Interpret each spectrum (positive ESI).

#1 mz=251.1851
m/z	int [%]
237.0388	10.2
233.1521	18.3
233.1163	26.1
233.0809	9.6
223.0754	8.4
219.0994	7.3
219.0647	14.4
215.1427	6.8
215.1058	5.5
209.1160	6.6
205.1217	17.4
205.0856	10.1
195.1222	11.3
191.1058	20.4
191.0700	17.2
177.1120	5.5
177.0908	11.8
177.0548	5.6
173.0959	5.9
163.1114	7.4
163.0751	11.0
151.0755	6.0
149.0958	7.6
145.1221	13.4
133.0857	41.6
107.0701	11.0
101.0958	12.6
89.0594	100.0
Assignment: Losses from the precursor: C4H8 to 195.1222. Fragment formulas: 133.0857 C6H13O3+, 89.0594 C4H9O2+. Tentatively Tetraethyleneglycol monobutyl ether, CCCCOCCOCCOCCOCCO or a related isomer (C12H26O5, [M+H]+). Class: Organooxygen compounds. RT = 5.1 min.
Candidates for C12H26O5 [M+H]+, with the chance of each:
- Tetraethyleneglycol monobutyl ether, CCCCOCCOCCOCCOCCO: 0.34
- not listed: 0.66

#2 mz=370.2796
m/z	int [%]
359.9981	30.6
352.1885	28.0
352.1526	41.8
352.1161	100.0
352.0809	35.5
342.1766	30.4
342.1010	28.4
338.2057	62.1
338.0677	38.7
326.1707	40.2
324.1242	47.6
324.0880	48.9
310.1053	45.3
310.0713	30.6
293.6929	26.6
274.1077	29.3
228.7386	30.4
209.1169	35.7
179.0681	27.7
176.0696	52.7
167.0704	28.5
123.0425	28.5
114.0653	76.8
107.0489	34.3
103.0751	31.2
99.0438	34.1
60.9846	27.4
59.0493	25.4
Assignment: Ion formula probably C17H40NO7+. This ion alone may not settle the call. RT = 5.2 min

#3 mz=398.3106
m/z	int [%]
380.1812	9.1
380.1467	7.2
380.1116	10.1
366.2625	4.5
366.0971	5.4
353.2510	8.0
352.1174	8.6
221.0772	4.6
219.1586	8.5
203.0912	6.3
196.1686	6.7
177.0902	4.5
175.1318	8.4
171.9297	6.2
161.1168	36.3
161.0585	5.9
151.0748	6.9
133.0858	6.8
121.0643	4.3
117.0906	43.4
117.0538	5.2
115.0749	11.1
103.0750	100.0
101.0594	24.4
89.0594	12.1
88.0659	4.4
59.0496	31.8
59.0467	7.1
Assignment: Ion C19H44NO7+, likely [M+NH4]+ of C19H40O7; structure open. Class: Organooxygen compounds. RT = 5.2 min

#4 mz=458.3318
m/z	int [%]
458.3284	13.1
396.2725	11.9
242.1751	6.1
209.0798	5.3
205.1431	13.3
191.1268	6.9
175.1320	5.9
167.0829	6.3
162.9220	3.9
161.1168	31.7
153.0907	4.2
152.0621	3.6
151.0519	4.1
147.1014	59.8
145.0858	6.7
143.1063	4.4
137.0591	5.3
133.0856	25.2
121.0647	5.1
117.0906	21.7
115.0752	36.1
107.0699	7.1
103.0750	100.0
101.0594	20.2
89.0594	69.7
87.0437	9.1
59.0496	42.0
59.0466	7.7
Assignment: Peaks explained: 147.1014 C7H15O3+, 103.0750 C5H11O2+, 89.0594 C4H9O2+, 59.0496 C3H7O+. Ion C21H48NO9+, likely [M+NH4]+ of C21H44O9; structure open. Class: Organooxygen compounds. RT = 5.4 min

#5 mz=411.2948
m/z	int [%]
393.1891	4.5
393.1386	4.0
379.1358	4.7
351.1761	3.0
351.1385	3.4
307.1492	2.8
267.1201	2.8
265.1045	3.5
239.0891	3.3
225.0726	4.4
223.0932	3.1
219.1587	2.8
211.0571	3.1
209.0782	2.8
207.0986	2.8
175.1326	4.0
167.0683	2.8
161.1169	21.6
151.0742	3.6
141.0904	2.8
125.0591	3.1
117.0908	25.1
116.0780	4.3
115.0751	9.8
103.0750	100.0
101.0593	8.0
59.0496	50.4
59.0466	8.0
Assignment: Peaks explained: 103.0750 C5H11O2+, 59.0496 C3H7O+. Ion C20H43O8+, likely [M+H]+ of C20H42O8; structure open. RT = 6.0 min

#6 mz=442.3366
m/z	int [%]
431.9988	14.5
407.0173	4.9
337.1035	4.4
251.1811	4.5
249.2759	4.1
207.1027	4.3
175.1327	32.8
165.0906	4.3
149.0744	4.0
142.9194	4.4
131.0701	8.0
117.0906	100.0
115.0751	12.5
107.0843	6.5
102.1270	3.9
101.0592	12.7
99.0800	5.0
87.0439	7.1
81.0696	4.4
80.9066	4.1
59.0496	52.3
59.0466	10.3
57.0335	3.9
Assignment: Likely PPG (7), CC(O)COC(C)COC(C)COC(C)COC(C)COC(C)COC(C)CO or a close isomer (C21H44O8, [M+NH4]+). Class: Organooxygen compounds. RT = 6.4 min.
Candidates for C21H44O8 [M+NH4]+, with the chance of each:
- PPG (7), CC(O)COC(C)COC(C)COC(C)COC(C)COC(C)COC(C)CO: 0.48
- CC(O)COCC(C)OCC(C)OCC(C)OCC(C)OCC(C)OCC(C)O: 0.06
- not listed: 0.46

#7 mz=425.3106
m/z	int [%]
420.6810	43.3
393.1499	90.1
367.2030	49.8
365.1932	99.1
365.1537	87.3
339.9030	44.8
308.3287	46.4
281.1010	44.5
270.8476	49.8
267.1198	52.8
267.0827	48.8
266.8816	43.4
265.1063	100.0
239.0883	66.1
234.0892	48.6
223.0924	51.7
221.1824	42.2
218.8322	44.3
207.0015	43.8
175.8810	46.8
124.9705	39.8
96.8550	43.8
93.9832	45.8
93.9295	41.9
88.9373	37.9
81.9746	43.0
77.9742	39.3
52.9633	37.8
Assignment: Composition C21H45O8+; not identified further. This scan alone may not settle the call. RT = 6.4 min

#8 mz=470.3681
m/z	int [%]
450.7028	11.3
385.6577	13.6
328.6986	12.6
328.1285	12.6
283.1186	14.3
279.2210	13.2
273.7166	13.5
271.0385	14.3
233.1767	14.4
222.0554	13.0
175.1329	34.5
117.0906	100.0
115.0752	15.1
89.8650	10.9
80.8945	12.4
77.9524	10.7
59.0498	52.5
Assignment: Ion C23H52NO8+, likely [M+NH4]+ of C23H48O8; structure open. This scan alone may not settle the call. RT = 6.5 min.
Candidates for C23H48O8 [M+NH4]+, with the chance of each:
- CCOC(C)COC(C)COC(C)COC(C)COC(C)COC(C)COC(C)CO: 0.21
- CCOCC(C)OCC(C)OCC(C)OCC(C)OCC(C)OCC(C)OCC(C)O: 0.20
- not listed: 0.59

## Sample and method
Source given for the study: environmental samples
Instrument: LTQ Orbitrap Elite
Run details: material: sea spray aerosol on filter
Dataset: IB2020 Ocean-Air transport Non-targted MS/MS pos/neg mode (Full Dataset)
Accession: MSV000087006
